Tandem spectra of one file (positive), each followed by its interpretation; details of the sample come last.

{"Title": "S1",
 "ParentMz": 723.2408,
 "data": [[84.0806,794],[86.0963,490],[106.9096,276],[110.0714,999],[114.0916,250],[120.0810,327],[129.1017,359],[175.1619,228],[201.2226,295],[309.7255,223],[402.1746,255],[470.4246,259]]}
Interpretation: No confident match or formula. The spectrum may be mixed. tR 975 s. CE 50.

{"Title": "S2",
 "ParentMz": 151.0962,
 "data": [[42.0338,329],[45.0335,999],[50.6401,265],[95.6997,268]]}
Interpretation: Tentatively Triethylene glycol, OCCOCCOCCO or a related isomer (C6H14O4, [M+H]+). Class: Organooxygen compounds. tR 975 s. CE 50.
Candidates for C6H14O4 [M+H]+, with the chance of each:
Triethylene glycol, OCCOCCOCCO: 45%
other: 55%

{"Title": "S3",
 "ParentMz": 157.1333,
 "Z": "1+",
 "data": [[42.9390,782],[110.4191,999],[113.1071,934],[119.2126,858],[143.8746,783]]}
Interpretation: Composition C8H17N2O+; not identified further. Much of the strong signal is not assigned to this ion. tR 976 s. CE 50.

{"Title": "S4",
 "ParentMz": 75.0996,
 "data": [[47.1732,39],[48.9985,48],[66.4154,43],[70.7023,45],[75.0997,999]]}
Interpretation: Composition C4H12N+; not identified further. What was isolated is the M+1 isotope of that ion. tR 977 s. CE 50.

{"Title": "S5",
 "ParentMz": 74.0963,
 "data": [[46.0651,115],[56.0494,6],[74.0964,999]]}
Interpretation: Composition C4H12N+; not identified further. Possibly formed in the source. tR 977 s. CE 50.

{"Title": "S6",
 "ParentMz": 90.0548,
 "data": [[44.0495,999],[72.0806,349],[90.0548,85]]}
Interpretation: [M+H]+ of C3H7NO2; best candidate, uncertain: Alanine, CC(N)C(=O)O. Class: Carboxylic acids and derivatives. tR 978 s. CE 50.
Candidates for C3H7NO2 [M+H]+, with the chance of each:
Alanine, CC(N)C(=O)O: 51%
Sarcosine, CNCC(=O)O: 13%
other: 36%

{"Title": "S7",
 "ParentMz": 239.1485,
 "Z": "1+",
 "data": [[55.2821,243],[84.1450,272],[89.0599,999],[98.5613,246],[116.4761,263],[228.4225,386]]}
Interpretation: Composition C10H23O6+; not identified further. A better scan would help confirm this. Much of the strong signal is not assigned to this ion. tR 975 s. CE 50.

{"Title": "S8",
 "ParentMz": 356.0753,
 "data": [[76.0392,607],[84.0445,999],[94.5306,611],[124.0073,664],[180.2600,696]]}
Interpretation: Tentatively Glutathionesulfonic acid, NC(CCC(=O)NC(CS(=O)(=O)O)C(=O)NCC(=O)O)C(=O)O or a related isomer (C10H17N3O9S, [M+H]+). tR 976 s. CE 50.

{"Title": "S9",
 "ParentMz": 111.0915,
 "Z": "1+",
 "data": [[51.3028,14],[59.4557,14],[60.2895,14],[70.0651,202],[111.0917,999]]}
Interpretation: Composition C6H11N2+; not identified further. A better scan would help confirm this. tR 976 s. CE 50.

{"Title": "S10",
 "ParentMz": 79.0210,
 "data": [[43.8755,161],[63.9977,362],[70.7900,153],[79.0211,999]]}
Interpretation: [M+H]+ of C2H6OS, probably Dimethyl sulfoxide, C[S+](C)[O-]. A better scan would help confirm this. tR 977 s. CE 50.
Candidates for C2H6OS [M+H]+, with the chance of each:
Dimethyl sulfoxide, C[S+](C)[O-]: 84%
other: 16%

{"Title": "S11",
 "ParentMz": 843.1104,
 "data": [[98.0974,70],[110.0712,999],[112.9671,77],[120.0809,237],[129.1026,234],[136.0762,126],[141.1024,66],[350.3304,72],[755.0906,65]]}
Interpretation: No confident match or formula. The spectrum may be mixed. tR 975 s. CE 50.

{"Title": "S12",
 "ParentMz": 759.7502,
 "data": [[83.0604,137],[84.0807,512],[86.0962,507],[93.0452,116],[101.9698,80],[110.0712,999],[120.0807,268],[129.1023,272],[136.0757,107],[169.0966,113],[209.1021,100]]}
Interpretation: Unassigned. The spectrum may be mixed. tR 974 s. CE 50.

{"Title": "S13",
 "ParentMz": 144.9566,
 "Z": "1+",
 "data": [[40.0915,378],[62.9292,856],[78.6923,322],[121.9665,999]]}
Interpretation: Likely inorganic or metal-containing ion. A better scan would help confirm this. tR 977 s. CE 50.

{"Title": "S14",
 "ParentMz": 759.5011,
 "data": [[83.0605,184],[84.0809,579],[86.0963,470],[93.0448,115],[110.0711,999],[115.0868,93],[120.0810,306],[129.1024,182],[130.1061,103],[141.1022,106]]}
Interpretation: Not annotated. The spectrum may be mixed. tR 975 s. CE 50.

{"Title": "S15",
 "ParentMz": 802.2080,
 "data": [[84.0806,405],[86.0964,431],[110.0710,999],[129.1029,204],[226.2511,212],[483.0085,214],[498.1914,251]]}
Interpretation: Not annotated. The spectrum may be mixed. tR 977 s. CE 50.

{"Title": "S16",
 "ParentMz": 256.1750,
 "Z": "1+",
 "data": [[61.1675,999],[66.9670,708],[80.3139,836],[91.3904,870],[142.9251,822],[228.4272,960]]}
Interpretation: Composition C10H26NO6+; not identified further. This ion alone may not settle the call. Much of the strong signal is not assigned to this ion. tR 974 s. CE 50.

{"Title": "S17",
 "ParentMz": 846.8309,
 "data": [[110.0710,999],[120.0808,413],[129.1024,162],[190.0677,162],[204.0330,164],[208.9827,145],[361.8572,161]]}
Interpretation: Unknown. The spectrum may be mixed. tR 974 s. CE 50.

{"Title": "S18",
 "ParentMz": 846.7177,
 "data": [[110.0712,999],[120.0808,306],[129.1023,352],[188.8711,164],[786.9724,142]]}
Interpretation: Not annotated. The spectrum may be mixed. tR 976 s. CE 50.

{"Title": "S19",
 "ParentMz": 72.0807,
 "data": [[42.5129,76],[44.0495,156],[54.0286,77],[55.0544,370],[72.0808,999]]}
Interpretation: Likely formula C4H9N ([M+H]+, ion C4H10N+). tR 976 s. CE 50.
Candidates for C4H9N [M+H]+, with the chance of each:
Pyrrolidine, C1CCNC1: 18%
other: 82%

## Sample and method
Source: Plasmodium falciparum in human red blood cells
Mass spectrometer: Thermo Orbitrap Exploris 240
Material: red blood cells
Dose: 41 µM
Strain: PfD7-GFP
Health: infected
Time: 8 h
This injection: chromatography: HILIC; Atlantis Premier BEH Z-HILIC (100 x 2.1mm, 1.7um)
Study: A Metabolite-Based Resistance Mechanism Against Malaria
